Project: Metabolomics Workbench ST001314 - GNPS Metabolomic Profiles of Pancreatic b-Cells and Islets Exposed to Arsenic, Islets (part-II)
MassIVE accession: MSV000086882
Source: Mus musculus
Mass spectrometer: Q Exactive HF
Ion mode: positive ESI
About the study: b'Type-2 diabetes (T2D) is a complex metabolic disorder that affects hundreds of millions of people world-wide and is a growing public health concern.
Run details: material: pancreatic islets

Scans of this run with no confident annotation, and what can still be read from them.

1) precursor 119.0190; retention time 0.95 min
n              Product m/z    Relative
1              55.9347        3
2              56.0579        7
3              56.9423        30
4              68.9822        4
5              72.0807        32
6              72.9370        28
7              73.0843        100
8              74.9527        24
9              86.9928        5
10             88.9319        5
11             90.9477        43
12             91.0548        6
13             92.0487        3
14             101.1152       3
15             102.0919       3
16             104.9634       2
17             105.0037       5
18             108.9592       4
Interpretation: Reads as inorganic or metal-containing ion. A better scan would help confirm this.

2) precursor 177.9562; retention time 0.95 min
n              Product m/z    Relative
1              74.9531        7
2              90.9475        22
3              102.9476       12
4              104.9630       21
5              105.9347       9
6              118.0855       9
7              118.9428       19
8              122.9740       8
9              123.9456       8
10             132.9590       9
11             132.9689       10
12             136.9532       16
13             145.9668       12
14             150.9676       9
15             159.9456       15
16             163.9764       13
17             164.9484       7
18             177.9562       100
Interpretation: Reads as inorganic or metal-containing ion.

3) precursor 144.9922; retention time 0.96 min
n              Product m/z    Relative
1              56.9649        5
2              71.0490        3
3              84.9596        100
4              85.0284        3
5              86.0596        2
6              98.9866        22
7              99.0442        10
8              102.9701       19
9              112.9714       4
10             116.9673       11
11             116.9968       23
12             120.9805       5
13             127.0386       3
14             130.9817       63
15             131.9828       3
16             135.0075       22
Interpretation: Reads as inorganic or metal-containing ion.
